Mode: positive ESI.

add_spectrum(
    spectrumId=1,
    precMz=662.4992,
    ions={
    55.055: (37, "C4H7+"),
    57.034: (36, "C3H5O+"),
    67.055: (89, "C5H7+"),
    69.071: (31, "C5H9+"),
    79.055: (88, "C6H7+"),
    81.071: (100, "C6H9+"),
    87.045: (27, "C4H7O2+"),
    91.055: (83, "C7H7+"),
    93.071: (91, "C7H9+"),
    95.086: (75, "C7H11+"),
    105.070: (87, "C8H9+"),
    107.086: (58, "C8H11+"),
    109.102: (34, "C8H13+"),
    117.070: (40, "C9H9+"),
    119.086: (65, "C9H11+"),
    121.101: (31, "C9H13+"),
    129.070: (20, "C10H9+"),
    131.086: (41, "C10H11+"),
    133.102: (42, "C10H13+"),
    135.117: (24, "C10H15+"),
    143.086: (17, "C11H11+"),
    145.101: (48, "C11H13+"),
    147.117: (32, "C11H15+"),
    149.097: (15, "C10H13O+"),
    157.102: (18, "C12H13+"),
    159.117: (38, "C12H15+"),
    161.133: (17, "C12H17+"),
    173.133: (18, "C13H17+"),
    185.133: (24, "C14H17+"),
    239.180: (15, "C18H23+"),
    257.190: (23, "C18H25O+"),
    275.201: (49, "C18H27O2+"),
    331.226: (14, "C21H31O3+"),
    335.259: (88, "C21H35O3+"),
    349.238: (37, "C21H33O4+"),
    609.453: (30, "C39H61O5+")
}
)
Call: Ion formula probably C39H68NO7+. Collision energy 27.5.

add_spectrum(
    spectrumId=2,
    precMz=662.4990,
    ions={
    55.055: (33, "C4H7+"),
    57.034: (15, "C3H5O+"),
    67.055: (100, "C5H7+"),
    69.071: (22, "C5H9+"),
    79.055: (68, "C6H7+"),
    81.071: (84, "C6H9+"),
    83.086: (15, "C6H11+"),
    87.045: (24, "C4H7O2+"),
    91.055: (50, "C7H7+"),
    93.070: (61, "C7H9+"),
    95.086: (49, "C7H11+"),
    105.070: (42, "C8H9+"),
    107.086: (46, "C8H11+"),
    109.102: (41, "C8H13+"),
    117.070: (14, "C9H9+"),
    119.086: (32, "C9H11+"),
    121.101: (28, "C9H13+"),
    129.070: (10, "C10H9+"),
    131.086: (23, "C10H11+"),
    133.101: (20, "C10H13+"),
    135.117: (22, "C10H15+"),
    143.086: (9, "C11H11+"),
    145.101: (19, "C11H13+"),
    147.117: (18, "C11H15+"),
    149.132: (13, "C11H17+"),
    159.117: (13, "C12H15+"),
    173.133: (9, "C13H17+"),
    229.144: (10, "C12H21O4+"),
    259.206: (14, "C18H27O+"),
    277.216: (18, "C18H29O2+"),
    333.243: (12, "C21H33O3+"),
    335.259: (15, "C21H35O3+"),
    351.253: (33, "C21H35O4+"),
    459.216: 11,
    606.285: 18,
    622.278: 18
}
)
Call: Ion formula probably C39H68NO7+. Collision energy 27.5.

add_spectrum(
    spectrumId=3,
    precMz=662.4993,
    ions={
    55.055: (19, "C4H7+"),
    57.071: (23, "C4H9+"),
    67.055: (70, "C5H7+"),
    69.071: (29, "C5H9+"),
    79.055: (81, "C6H7+"),
    81.071: (85, "C6H9+"),
    87.045: (100, "C4H7O2+"),
    91.055: (78, "C7H7+"),
    93.071: (87, "C7H9+"),
    95.086: (49, "C7H11+"),
    97.065: (13, "C6H9O+"),
    105.070: (86, "C8H9+"),
    107.086: (55, "C8H11+"),
    109.102: (30, "C8H13+"),
    117.070: (26, "C9H9+"),
    119.086: (56, "C9H11+"),
    121.101: (29, "C9H13+"),
    129.070: (15, "C10H9+"),
    131.086: (35, "C10H11+"),
    133.101: (49, "C10H13+"),
    135.117: (26, "C10H15+"),
    143.085: (15, "C11H11+"),
    145.101: (37, "C11H13+"),
    147.117: (33, "C11H15+"),
    149.132: (17, "C11H17+"),
    157.101: (13, "C12H13+"),
    159.117: (23, "C12H15+"),
    171.117: (19, "C13H15+"),
    175.148: (15, "C13H19+"),
    203.071: (17, "C12H11O3+"),
    241.195: (14, "C18H25+"),
    259.206: (38, "C18H27O+"),
    277.218: 17,
    333.242: (43, "C21H33O3+"),
    351.252: 25,
    609.451: (24, "C39H61O5+")
}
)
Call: Ion formula probably C39H68NO7+. Collision energy 27.5.

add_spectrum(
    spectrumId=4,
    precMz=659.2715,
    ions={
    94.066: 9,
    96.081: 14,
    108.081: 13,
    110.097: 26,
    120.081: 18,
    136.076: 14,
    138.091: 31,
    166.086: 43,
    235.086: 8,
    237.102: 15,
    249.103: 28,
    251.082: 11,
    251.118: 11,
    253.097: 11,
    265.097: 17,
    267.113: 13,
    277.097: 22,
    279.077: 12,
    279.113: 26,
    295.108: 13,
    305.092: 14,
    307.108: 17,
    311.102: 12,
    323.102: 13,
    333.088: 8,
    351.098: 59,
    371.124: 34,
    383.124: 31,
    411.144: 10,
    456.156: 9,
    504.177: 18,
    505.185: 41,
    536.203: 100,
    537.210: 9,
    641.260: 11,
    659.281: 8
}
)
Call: Candidate ion formulas, none certain: C35H39N4O9+ (100% of fragment height). The first would be C35H38N4O9 as [M+H]+. If C35H39N4O9+: fragment formulas: 641.260 C35H37N4O8+, 536.203 C28H30N3O8+, 504.177 C27H26N3O7+, 456.156 C26H22N3O5+, 411.144 C23H23O7+, 383.124 C20H19N2O6+, 371.124 C19H19N2O6+, 351.098 C19H15N2O5+, 333.088 C19H13N2O4+, 311.102 C17H15N2O4+, 307.108 C18H15N2O3+, 305.092 C18H13N2O3+, 295.108 C17H15N2O3+, 279.113 C17H15N2O2+, 279.077 C16H11N2O3+, 277.097 C17H13N2O2+, 267.113 C16H15N2O2+, 265.097 C16H13N2O2+, 253.097 C15H13N2O2+, 251.118 C16H15N2O+, 251.082 C15H11N2O2+, 249.103 C16H13N2O+, 237.102 C15H13N2O+, 235.086 C15H11N2O+, 166.086 C9H12NO2+, 138.091 C8H12NO+, 136.076 C8H10NO+, 120.081 C8H10N+, 110.097 C7H12N+, 108.081 C7H10N+, 96.081 C6H10N+, 94.066 C6H8N+. Precursor loses H2O to 641.260. Collision energy 27.5.

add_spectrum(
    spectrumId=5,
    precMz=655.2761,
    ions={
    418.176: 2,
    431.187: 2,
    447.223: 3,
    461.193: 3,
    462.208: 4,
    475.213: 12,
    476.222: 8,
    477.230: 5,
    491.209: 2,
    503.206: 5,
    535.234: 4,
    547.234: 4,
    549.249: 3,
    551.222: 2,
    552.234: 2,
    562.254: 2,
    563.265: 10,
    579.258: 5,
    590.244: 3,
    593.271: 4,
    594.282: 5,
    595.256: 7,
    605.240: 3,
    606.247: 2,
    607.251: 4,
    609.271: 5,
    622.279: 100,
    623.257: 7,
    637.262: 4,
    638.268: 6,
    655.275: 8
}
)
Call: Ion formula probably C36H39N4O8+. Collision energy 27.5.

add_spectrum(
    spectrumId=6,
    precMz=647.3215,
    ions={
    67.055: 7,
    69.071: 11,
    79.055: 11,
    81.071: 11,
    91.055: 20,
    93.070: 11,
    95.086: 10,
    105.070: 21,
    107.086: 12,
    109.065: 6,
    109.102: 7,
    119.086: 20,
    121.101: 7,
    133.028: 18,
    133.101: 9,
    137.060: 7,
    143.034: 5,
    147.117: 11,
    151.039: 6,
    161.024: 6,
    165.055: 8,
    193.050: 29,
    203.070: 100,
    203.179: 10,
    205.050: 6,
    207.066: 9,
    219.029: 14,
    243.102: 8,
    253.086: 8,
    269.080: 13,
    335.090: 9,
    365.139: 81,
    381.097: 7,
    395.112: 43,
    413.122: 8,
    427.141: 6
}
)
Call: Candidate ion formulas, none certain: C38H47O9+ (74% of fragment height). The first would be C38H46O9 as [M+H]+. If C38H47O9+: fragments: 395.112 C22H19O7+, 381.097 C21H17O7+, 365.139 C22H21O5+, 269.080 C16H13O4+, 253.086 C16H13O3+, 243.102 C15H15O3+, 219.029 C11H7O5+, 207.066 C11H11O4+, 205.050 C11H9O4+, 203.179 C15H23+, 203.070 C12H11O3+, 193.050 C10H9O4+, 165.055 C9H9O3+, 161.024 C9H5O3+, 151.039 C8H7O3+, 147.117 C11H15+, 143.034 C6H7O4+, 137.060 C8H9O2+, 133.101 C10H13+, 133.028 C8H5O2+, 121.101 C9H13+, 119.086 C9H11+, 109.102 C8H13+, 109.065 C7H9O+, 107.086 C8H11+, 105.070 C8H9+, 95.086 C7H11+, 93.070 C7H9+, 91.055 C7H7+, 81.071 C6H9+, 79.055 C6H7+, 69.071 C5H9+, 67.055 C5H7+. Collision energy 27.5.

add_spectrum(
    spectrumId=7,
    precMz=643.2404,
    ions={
    397.131: 2,
    410.139: 3,
    411.146: (6, "C24H19N4O3+"),
    412.154: 4,
    413.161: 2,
    424.155: 2,
    425.163: (12, "C27H23NO4+•"),
    426.169: 9,
    438.124: 4,
    439.137: (16, "C22H21N3O7+•"),
    440.192: 5,
    441.193: (39, "C26H25N4O3+"),
    442.197: 2,
    452.144: 4,
    453.154: 16,
    454.161: (4, "C23H24N3O7+"),
    467.172: 27,
    468.179: 15,
    469.189: 12,
    481.148: (15, "C24H23N3O8+•"),
    482.156: 4,
    495.169: 2,
    496.173: (11, "C25H26N3O8+"),
    497.182: 2,
    509.183: 2,
    514.225: 2,
    523.200: 2,
    527.235: 3,
    555.225: (29, "C31H31N4O6+"),
    583.219: (100, "C32H31N4O7+"),
    584.222: 5,
    615.245: (11, "C33H35N4O8+"),
    643.240: (51, "precursor")
}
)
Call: Likely formula C34H34N4O9 ([M+H]+, ion C34H35N4O9+). Collision energy 27.5.

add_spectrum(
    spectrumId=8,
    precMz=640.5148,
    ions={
    55.055: (25, "C4H7+"),
    57.034: (28, "C3H5O+"),
    57.071: (55, "C4H9+"),
    67.055: (52, "C5H7+"),
    69.071: (32, "C5H9+"),
    71.086: (45, "C5H11+"),
    79.055: (38, "C6H7+"),
    81.071: (61, "C6H9+"),
    83.086: (18, "C6H11+"),
    85.102: (18, "C6H13+"),
    91.055: (50, "C7H7+"),
    93.070: (39, "C7H9+"),
    95.086: (68, "C7H11+"),
    105.070: (66, "C8H9+"),
    107.086: (38, "C8H11+"),
    109.102: (21, "C8H13+"),
    117.070: (30, "C9H9+"),
    119.086: (40, "C9H11+"),
    121.101: (22, "C9H13+"),
    129.070: (25, "C10H9+"),
    131.086: (32, "C10H11+"),
    133.102: (31, "C10H13+"),
    143.086: (19, "C11H11+"),
    145.101: (34, "C11H13+"),
    147.117: (19, "C11H15+"),
    157.102: (18, "C12H13+"),
    159.117: (34, "C12H15+"),
    169.102: (12, "C13H13+"),
    185.133: (29, "C14H17+"),
    203.144: (15, "C14H19O+"),
    239.180: (15, "C18H23+"),
    257.190: (40, "C18H25O+"),
    275.201: (59, "C18H27O2+"),
    313.274: (100, "C19H37O3+"),
    349.238: (39, "C21H33O4+"),
    587.467: (41, "C37H63O5+")
}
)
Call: Ion formula probably C37H70NO7+. Collision energy 27.5.

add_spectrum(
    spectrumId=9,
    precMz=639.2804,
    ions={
    69.895: 2,
    91.055: (1, "C7H7+"),
    405.171: 1,
    407.186: (2, "C25H27O5+"),
    419.107: 4,
    421.206: 4,
    422.212: (1, "C29H28NO2+"),
    433.207: 1,
    434.174: 2,
    435.171: (2, "C28H23N2O3+"),
    436.229: 2,
    448.189: 3,
    449.197: 8,
    450.207: (2, "C30H28NO3+"),
    461.197: 1,
    463.216: (5, "C31H29NO3+•"),
    464.223: (6, "C31H30NO3+"),
    475.216: (2, "C32H29NO3+•"),
    477.190: 6,
    478.197: (2, "C26H28N3O6+"),
    507.239: (1, "C31H31N4O3+"),
    521.221: (1, "C33H31NO5+•"),
    523.228: (2, "C35H29N3O2+•"),
    533.221: 1,
    535.236: (3, "C32H31N4O4+"),
    536.241: 1,
    537.220: 1,
    551.266: (3, "C33H35N4O4+"),
    561.251: (3, "C34H33N4O4+"),
    564.239: (4, "C35H34NO6+"),
    565.246: (2, "C33H33N4O5+"),
    579.262: (6, "C34H35N4O5+"),
    595.253: 2,
    621.274: 5,
    624.259: (5, "C35H36N4O7+•"),
    639.283: (100, "precursor")
}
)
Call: Likely formula C36H38N4O7 ([M+H]+, ion C36H39N4O7+). Class: Tetrapyrroles and derivatives. Collision energy 27.5.

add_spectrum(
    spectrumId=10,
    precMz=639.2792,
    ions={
    67.055: (1, "C5H7+"),
    81.071: (2, "C6H9+"),
    91.055: (3, "C7H7+"),
    93.071: (1, "C7H9+"),
    95.086: (1, "C7H11+"),
    313.107: (2, "C18H17O5+"),
    391.115: 3,
    391.194: 1,
    405.209: (2, "C29H27NO+•"),
    407.228: 3,
    419.111: (8, "C22H17N3O6+•"),
    419.188: (2, "C27H23N4O+"),
    421.203: (3, "C27H25N4O+"),
    433.202: 9,
    434.210: 3,
    435.223: 4,
    447.221: 1,
    449.197: 6,
    463.217: (3, "C34H27N2+"),
    464.222: (2, "C31H30NO3+"),
    465.231: (3, "C31H31NO3+•"),
    473.234: 2,
    492.219: (2, "C32H30NO4+"),
    493.225: (2, "C30H29N4O3+"),
    503.244: 1,
    505.224: 2,
    507.240: (2, "C31H31N4O3+"),
    521.257: (6, "C34H35NO4+•"),
    551.263: 1,
    565.244: (2, "C33H33N4O5+"),
    575.229: (2, "C34H31N4O5+"),
    579.261: (14, "C34H35N4O5+"),
    580.266: 2,
    607.255: (11, "C35H35N4O6+"),
    621.270: (3, "C36H37N4O6+"),
    639.285: (100, "precursor")
}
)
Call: Ion formula probably C36H39N4O7+. Collision energy 27.5.
Ranked candidates for C36H38N4O7 [M+H]+: CCC1=C(C)C2=NC1=CC1=NC3=C(C4=NC(=CC5=NC(=C2)C(C)=C5C)C(C)C4CCC(=O)OC)C(OC)(C(=O)OC)OC(=O)C3=C1C (in silico): 0.06; C=CC1=C(C)C2=CC3=NC(=C(C)C3=CO)C=C3NC(=C(CC(=O)OC)C4=NC(=CC1=N2)C(C)=C4C(=O)OC)C(CCC(=O)OC)C3C: 0.04; other: 0.90

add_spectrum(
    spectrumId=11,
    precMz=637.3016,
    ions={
    81.071: (1, "C6H9+"),
    209.107: (1, "C14H13N2+"),
    223.123: (2, "C15H15N2+"),
    224.132: (2, "C15H16N2+•"),
    225.138: (1, "C15H17N2+"),
    237.139: (2, "C16H17N2+"),
    249.103: (1, "C16H13N2O+"),
    251.082: (1, "C15H11N2O2+"),
    265.134: (1, "C17H17N2O+"),
    419.188: 2,
    431.185: (1, "C27H27O5+"),
    432.194: 1,
    433.204: 3,
    447.228: (3, "C27H31N2O4+"),
    448.228: (2, "C31H30NO2+"),
    459.222: 4,
    461.192: 3,
    475.210: (5, "C27H29N3O5+•"),
    476.222: 11,
    477.230: (1, "C30H29N4O2+"),
    485.235: (1, "C32H29N4O+"),
    489.233: (1, "C36H29N2+"),
    493.224: (1, "C30H29N4O3+"),
    503.246: 1,
    519.238: (1, "C29H33N3O6+•"),
    535.265: 2,
    545.255: (6, "C34H33N4O3+"),
    547.238: 2,
    549.252: 1,
    562.258: 9,
    563.264: 4,
    573.251: (1, "C35H33N4O4+"),
    577.287: 4,
    605.276: (5, "C36H37N4O5+"),
    622.279: (2, "C36H38N4O6+•"),
    637.303: (100, "precursor")
}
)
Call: Likely formula C37H40N4O6 ([M+H]+, ion C37H41N4O6+). Collision energy 27.5.

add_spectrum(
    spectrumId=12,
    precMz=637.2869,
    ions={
    55.019: 2,
    140.071: 2,
    148.076: 3,
    168.066: 3,
    199.087: 3,
    225.102: 3,
    227.118: 2,
    255.113: (13, "C15H15N2O2+"),
    269.129: (4, "C16H17N2O2+"),
    297.124: (5, "C17H17N2O3+"),
    315.134: (100, "C17H19N2O4+"),
    316.138: 2
}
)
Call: Ion formula probably C33H41N4O9+. Collision energy 27.5.

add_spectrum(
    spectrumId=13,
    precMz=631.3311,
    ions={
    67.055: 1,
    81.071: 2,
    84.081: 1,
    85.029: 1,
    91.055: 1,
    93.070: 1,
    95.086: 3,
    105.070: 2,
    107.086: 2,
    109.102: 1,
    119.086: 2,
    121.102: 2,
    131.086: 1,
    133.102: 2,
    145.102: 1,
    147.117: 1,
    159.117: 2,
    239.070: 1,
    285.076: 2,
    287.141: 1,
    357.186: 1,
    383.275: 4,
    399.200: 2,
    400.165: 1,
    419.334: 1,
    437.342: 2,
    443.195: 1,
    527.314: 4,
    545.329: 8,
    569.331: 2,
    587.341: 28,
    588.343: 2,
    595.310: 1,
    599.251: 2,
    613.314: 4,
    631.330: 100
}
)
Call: Precursor loses CO2 to 587.341. By mass alone: 159.117 C12H15+, 147.117 C11H15+, 133.102 C10H13+, 121.102 C9H13+, 119.086 C9H11+, 107.086 C8H11+, 105.070 C8H9+, 93.070 C7H9+, 91.055 C7H7+. Collision energy 27.5.

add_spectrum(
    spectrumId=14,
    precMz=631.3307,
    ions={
    70.066: 1,
    91.055: 1,
    95.086: 1,
    102.055: 1,
    107.086: 1,
    133.101: 1,
    137.060: 1,
    212.206: 1,
    269.082: 1,
    335.242: 1,
    347.244: 1,
    365.255: 2,
    383.277: (5, "C20H40NaO5+"),
    411.274: 1,
    515.319: 1,
    527.312: 4,
    545.328: 7,
    557.325: 1,
    569.331: (3, "C28H50NaO10+"),
    587.340: (29, "C28H52NaO11+"),
    588.346: 1,
    613.318: 5,
    631.330: (100, "precursor")
}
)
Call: Likely formula C29H52O13 ([M+Na]+, ion C29H52NaO13+). Collision energy 27.5.

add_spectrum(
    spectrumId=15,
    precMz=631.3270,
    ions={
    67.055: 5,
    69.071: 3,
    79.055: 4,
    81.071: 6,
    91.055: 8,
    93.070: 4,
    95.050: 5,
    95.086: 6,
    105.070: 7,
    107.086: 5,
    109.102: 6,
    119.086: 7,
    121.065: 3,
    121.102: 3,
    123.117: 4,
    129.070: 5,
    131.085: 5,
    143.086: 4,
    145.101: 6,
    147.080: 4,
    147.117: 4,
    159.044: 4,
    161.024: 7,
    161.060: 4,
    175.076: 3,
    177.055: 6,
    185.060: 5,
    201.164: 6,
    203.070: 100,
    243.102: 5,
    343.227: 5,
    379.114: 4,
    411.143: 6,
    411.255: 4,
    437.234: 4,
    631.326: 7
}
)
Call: Candidate ion formulas, none certain: C38H47O8+ (78% of fragment height). The first would be C38H46O8 as [M+H]+. If C38H47O8+: main product ions: 343.227 C22H31O3+, 243.102 C15H15O3+, 203.070 C12H11O3+, 201.164 C15H21+, 185.060 C12H9O2+, 177.055 C10H9O3+, 161.060 C10H9O2+, 161.024 C9H5O3+, 145.101 C11H13+, 131.085 C10H11+, 129.070 C10H9+, 123.117 C9H15+, 119.086 C9H11+, 109.102 C8H13+, 107.086 C8H11+, 105.070 C8H9+, 95.086 C7H11+, 95.050 C6H7O+, 93.070 C7H9+, 91.055 C7H7+, 81.071 C6H9+, 67.055 C5H7+. Collision energy 27.5.

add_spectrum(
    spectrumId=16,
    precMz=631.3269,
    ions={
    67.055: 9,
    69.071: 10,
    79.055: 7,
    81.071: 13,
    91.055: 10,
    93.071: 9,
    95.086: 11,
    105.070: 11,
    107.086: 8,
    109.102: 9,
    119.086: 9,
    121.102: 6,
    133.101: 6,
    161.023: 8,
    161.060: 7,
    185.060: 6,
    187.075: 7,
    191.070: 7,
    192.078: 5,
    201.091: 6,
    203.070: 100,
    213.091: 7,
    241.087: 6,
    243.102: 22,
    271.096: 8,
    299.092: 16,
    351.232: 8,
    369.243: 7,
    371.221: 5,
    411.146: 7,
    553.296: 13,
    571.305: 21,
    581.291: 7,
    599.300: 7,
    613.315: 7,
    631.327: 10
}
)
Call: Candidate ion formulas, none certain: C38H47O8+ (82% of fragment height). The first would be C38H46O8 as [M+H]+. If C38H47O8+: assigned ions: 613.315 C38H45O7+, 599.300 C37H43O7+, 581.291 C37H41O6+, 571.305 C36H43O6+, 553.296 C36H41O5+, 411.146 C23H23O7+, 369.243 C24H33O3+, 351.232 C24H31O2+, 299.092 C17H15O5+, 271.096 C16H15O4+, 243.102 C15H15O3+, 241.087 C15H13O3+, 213.091 C14H13O2+, 203.070 C12H11O3+, 201.091 C13H13O2+, 191.070 C11H11O3+, 187.075 C12H11O2+, 185.060 C12H9O2+, 161.060 C10H9O2+, 161.023 C9H5O3+, 133.101 C10H13+, 121.102 C9H13+, 119.086 C9H11+, 109.102 C8H13+, 107.086 C8H11+, 105.070 C8H9+, 95.086 C7H11+, 93.071 C7H9+, 91.055 C7H7+, 81.071 C6H9+, 79.055 C6H7+, 69.071 C5H9+, 67.055 C5H7+. Precursor loses C2H4O2 to 571.305. Collision energy 27.5.

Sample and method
Study organism: Amorpha fruticosa
Acquired on: Q Exactive
Dataset: Reference metabolome of Amorpha fruticosa, several tissues, redundant spectra removed
